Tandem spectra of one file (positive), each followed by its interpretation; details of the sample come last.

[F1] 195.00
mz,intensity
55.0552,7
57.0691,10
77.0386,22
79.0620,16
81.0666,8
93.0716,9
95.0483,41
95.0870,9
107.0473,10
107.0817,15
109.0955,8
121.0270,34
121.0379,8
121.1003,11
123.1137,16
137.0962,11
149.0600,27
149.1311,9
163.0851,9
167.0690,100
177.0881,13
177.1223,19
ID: Unassigned. Retention 12.8 min.

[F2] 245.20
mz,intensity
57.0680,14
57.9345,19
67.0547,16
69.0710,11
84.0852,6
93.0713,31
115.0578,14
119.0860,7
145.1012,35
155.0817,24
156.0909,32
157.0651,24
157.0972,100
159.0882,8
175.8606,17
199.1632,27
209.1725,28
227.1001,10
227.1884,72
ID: Reads as inorganic or metal-containing ion. This scan alone may not settle the call. Retention 12.8 min.

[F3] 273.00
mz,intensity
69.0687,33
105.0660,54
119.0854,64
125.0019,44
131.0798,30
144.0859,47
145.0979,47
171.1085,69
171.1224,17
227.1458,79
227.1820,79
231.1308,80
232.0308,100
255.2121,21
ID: Reads as inorganic or metal-containing ion. This scan alone may not settle the call. Retention 12.8 min.

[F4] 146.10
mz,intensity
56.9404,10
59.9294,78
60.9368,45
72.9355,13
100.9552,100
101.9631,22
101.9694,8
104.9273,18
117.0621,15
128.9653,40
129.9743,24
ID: Reads as inorganic or metal-containing ion. Retention 12.8 min.

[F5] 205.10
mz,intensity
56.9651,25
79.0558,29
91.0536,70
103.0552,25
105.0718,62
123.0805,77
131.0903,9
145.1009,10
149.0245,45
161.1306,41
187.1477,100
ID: Not annotated. Retention 12.8 min.

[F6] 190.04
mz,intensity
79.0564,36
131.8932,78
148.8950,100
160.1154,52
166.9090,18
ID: Reads as inorganic or metal-containing ion. This scan alone may not settle the call. Retention 12.7 min.

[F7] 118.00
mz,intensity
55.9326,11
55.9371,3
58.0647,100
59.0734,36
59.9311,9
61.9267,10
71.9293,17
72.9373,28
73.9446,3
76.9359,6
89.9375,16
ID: Reads as inorganic or metal-containing ion. Retention 12.8 min.

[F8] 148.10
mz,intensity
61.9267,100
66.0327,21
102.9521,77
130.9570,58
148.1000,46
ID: Reads as inorganic or metal-containing ion. This scan alone may not settle the call. Retention 12.7 min.

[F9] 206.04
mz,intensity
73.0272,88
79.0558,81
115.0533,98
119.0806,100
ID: Reads as inorganic or metal-containing ion. This scan alone may not settle the call. Retention 12.7 min.

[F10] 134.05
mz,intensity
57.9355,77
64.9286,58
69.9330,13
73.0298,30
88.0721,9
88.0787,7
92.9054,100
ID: Reads as inorganic or metal-containing ion. Retention 12.7 min.

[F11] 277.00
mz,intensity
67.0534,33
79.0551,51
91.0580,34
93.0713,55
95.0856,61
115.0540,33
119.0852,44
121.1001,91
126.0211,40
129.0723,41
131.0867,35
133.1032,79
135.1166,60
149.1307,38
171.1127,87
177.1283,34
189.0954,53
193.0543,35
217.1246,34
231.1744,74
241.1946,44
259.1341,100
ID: No annotation. Retention 12.8 min.

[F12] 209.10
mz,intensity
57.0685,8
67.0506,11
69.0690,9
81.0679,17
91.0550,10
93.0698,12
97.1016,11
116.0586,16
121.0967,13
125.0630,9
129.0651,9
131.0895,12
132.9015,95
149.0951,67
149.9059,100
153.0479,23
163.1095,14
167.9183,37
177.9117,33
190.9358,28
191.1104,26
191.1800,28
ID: Reads as inorganic or metal-containing ion. This scan alone may not settle the call. Retention 12.8 min.

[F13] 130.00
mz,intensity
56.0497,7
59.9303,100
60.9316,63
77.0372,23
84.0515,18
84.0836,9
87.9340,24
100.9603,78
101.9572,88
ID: Reads as inorganic or metal-containing ion. Retention 12.8 min.

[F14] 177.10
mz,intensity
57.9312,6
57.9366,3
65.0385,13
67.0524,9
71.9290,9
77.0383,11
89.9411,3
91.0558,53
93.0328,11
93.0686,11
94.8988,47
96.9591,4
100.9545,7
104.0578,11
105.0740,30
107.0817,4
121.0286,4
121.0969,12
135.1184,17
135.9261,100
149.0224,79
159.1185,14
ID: Reads as inorganic or metal-containing ion. This scan alone may not settle the call. Retention 12.8 min.

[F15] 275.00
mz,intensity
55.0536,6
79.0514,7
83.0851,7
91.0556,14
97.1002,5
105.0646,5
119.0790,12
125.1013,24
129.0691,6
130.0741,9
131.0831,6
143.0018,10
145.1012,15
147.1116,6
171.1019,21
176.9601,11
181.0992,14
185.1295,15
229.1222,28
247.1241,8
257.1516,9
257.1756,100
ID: No confident match or formula. Retention 12.8 min.

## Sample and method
Source: Mus musculus
Mass spectrometer: ABI Sciex 5600 TripleTOF
Treatment: none (chow diet)
Material: serum
Genotype: Ahr knockout (Ahr-/-)
This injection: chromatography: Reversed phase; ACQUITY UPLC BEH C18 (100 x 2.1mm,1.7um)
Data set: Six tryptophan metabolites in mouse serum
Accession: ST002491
